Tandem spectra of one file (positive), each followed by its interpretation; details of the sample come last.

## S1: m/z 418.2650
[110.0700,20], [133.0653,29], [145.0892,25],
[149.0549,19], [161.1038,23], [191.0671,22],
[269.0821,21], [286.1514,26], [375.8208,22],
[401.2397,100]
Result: Neutral losses: NH3 to 401.2397. No formula scored well. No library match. Retention 140 s.

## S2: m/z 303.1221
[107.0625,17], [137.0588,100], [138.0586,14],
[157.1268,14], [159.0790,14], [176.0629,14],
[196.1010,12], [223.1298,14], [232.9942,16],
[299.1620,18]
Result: Tentative composition C17H19O5+. Much of the strong signal is not assigned to this ion. Retention 138 s.

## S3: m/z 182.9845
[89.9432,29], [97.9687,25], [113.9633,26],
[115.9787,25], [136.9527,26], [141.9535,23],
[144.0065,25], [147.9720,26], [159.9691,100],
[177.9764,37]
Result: Reads as inorganic or metal-containing ion. This scan alone may not settle the call. Retention 75 s.

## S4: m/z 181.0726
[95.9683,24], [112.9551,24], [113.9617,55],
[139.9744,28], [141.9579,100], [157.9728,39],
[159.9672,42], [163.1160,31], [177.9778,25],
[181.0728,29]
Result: Reads as inorganic or metal-containing ion. This scan alone may not settle the call. Retention 83 s.

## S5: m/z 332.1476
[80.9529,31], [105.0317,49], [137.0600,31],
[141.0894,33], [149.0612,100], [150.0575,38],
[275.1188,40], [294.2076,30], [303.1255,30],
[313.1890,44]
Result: Tentative composition C18H22NO5+. This scan alone may not settle the call. Much of the strong signal is not assigned to this ion. Retention 115 s.

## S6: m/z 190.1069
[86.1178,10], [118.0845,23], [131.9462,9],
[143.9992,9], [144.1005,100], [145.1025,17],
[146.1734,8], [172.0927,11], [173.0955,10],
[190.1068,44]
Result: Composition C8H16NO4+; not identified further. Class: Carboxylic acids and derivatives. This scan alone may not settle the call. Retention 128 s.
Assigned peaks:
m/z 144.1005 C7H14NO2+ loss of CH2O2
m/z 190.1068 C8H16NO4+ precursor

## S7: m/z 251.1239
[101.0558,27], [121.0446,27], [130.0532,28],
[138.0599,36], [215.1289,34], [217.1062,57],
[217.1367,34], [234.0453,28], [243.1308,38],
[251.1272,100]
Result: Tentative composition C12H20NaO4+. This scan alone may not settle the call. Much of the strong signal is not assigned to this ion. Retention 144 s.

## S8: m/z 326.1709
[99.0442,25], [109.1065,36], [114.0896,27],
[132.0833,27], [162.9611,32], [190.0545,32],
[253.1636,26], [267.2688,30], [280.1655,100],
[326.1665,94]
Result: Neutral losses: CH2O2 to 280.1655. No formula scored well. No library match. Retention 130 s.

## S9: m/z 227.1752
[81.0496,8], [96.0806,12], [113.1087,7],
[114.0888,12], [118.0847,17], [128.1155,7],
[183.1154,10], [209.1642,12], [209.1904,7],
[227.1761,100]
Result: Tentative composition C12H23N2O2+. Retention 78 s.

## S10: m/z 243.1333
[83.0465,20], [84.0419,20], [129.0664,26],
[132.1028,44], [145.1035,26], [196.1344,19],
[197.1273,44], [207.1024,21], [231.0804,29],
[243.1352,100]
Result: Tentative composition C11H19N2O4+. Retention 145 s.

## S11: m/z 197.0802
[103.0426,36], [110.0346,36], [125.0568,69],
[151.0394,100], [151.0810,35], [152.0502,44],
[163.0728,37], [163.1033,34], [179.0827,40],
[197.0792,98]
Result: Tentative composition C10H13O4+. Much of the strong signal is not assigned to this ion. Retention 140 s.

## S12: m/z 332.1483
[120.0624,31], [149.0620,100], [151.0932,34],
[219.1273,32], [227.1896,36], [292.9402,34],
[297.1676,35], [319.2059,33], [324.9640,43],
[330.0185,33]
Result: Composition C18H22NO5+; not identified further. This scan alone may not settle the call. Much of the strong signal is not assigned to this ion. Retention 104 s.

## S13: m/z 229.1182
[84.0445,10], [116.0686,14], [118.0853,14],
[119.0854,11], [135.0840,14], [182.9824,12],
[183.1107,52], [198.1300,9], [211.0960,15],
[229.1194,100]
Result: C10H17N2O4+; most likely C10H16N2O4 as [M+H]+. No structure assigned. Retention 103 s.

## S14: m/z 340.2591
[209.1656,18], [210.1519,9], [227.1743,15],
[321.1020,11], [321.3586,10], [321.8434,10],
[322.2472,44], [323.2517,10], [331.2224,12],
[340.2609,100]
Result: Tentative composition C18H34N3O3+. This spectrum alone may not be enough to confirm it. Retention 149 s.

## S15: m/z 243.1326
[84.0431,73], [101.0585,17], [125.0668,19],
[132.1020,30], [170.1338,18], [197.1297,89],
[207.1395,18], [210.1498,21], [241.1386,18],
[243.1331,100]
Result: Tentative composition C11H19N2O4+. Class: Carboxylic acids and derivatives. Retention 143 s.
Candidates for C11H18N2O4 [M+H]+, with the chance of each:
0.46 Pyroglutamylleucine, CC(C)CC(NC(=O)C1CCC(=O)N1)C(=O)O
0.54 other
Assigned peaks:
m/z 84.0431 C4H6NO+
m/z 101.0585 C5H9O2+
m/z 132.1020 C6H14NO2+
m/z 197.1297 C10H17N2O2+ loss of CH2O2
m/z 243.1331 C11H19N2O4+ precursor

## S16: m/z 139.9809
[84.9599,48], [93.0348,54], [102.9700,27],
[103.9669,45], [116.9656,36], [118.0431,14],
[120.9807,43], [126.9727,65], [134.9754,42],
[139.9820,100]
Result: Reads as inorganic or metal-containing ion. This scan alone may not settle the call. Retention 109 s.

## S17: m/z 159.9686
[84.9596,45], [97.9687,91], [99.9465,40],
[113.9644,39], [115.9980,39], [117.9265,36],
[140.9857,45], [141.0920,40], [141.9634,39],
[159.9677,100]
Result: Neutral losses: C2H4O2 to 99.9465. No formula scored well. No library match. Retention 95 s.

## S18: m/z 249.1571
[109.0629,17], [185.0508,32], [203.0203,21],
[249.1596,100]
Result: Tentative composition C12H22N2NaO2+. Another ion of the same compound would help confirm this. Retention 81 s.

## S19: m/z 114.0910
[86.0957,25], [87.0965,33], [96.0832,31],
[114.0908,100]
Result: C6H12NO+; most likely C6H11NO as [M+H]+. No structure assigned. Retention 123 s.

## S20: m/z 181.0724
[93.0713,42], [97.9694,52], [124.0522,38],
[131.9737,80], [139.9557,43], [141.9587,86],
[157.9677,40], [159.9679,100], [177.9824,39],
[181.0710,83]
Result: Reads as inorganic or metal-containing ion. This scan alone may not settle the call. Retention 81 s.

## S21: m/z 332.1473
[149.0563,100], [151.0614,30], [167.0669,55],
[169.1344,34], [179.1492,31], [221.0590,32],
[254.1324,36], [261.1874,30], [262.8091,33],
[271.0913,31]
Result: Tentative composition C18H22NO5+. This scan alone may not settle the call. Much of the strong signal is not assigned to this ion. Retention 119 s.

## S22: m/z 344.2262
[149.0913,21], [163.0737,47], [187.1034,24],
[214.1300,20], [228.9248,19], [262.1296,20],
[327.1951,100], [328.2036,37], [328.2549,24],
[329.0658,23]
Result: Composition C14H34NO8+; not identified further. This scan alone may not settle the call. Much of the strong signal is not assigned to this ion. Retention 144 s.

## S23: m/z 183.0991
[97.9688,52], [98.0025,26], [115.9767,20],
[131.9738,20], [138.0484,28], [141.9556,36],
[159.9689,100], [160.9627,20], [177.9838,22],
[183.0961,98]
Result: Reads as inorganic or metal-containing ion. Retention 94 s.

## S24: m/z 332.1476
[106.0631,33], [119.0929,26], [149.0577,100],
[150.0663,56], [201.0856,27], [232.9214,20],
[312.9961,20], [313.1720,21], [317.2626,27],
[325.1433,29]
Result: Composition C18H22NO5+; not identified further. This scan alone may not settle the call. Much of the strong signal is not assigned to this ion. Retention 109 s.

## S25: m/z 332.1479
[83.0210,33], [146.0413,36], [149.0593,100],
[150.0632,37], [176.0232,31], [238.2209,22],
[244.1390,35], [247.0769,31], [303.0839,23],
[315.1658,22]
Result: Composition C18H22NO5+; not identified further. This scan alone may not settle the call. Much of the strong signal is not assigned to this ion. Retention 108 s.

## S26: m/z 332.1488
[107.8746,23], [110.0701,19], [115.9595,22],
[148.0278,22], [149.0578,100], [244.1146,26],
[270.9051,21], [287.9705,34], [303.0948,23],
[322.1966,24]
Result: Tentative composition C18H22NO5+. This scan alone may not settle the call. Much of the strong signal is not assigned to this ion. Retention 101 s.

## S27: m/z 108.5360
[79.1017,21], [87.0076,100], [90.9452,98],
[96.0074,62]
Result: Reads as inorganic or metal-containing ion. This scan alone may not settle the call. Retention 99 s.

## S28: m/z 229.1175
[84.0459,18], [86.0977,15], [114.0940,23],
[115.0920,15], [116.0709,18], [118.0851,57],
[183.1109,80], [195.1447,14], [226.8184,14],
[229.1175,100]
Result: Tentative composition C10H17N2O4+. Retention 100 s.

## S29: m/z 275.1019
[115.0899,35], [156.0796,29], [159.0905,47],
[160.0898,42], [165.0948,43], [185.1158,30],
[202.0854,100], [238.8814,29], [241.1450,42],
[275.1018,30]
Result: Tentative composition C14H15N2O4+. This scan alone may not settle the call. Much of the strong signal is not assigned to this ion. Retention 150 s.

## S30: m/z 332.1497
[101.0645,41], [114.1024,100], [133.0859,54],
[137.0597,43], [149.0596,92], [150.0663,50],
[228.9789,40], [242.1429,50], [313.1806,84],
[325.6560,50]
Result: Tentative composition C18H22NO5+. This scan alone may not settle the call. Retention 123 s.

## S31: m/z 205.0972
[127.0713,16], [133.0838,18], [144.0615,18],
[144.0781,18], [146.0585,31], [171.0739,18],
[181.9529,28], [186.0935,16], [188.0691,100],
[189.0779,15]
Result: C11H13N2O2+; most likely C11H12N2O2 as [M+H]+. No structure assigned. Retention 99 s.

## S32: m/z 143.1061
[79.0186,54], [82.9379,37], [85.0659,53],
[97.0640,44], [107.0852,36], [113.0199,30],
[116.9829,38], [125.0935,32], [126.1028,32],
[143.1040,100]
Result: Neutral losses: 2 H2O to 107.0852, C2H6O to 97.0640. Small ions: 85.0659 C5H9O+. No formula scored well. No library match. Retention 88 s.

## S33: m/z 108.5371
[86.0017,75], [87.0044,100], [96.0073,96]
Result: Reads as inorganic or metal-containing ion. This scan alone may not settle the call. Retention 76 s.

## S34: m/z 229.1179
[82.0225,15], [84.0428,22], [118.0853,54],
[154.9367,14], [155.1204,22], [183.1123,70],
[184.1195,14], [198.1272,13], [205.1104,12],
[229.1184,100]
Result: [M+H]+ of C10H16N2O4; a weak lead is Pyroglutamylvaline, CC(C)C(NC(=O)C1CCC(=O)N1)C(=O)O or something close to it. Retention 104 s.

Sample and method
Species: Homo sapiens
Acquired on: maXis
Time: week 9
Method: C18 positive ESI, maXis Q-TOF
Treatment: personal products resumed
Clinical group: healthy
Material: skin swab, Foot
Title: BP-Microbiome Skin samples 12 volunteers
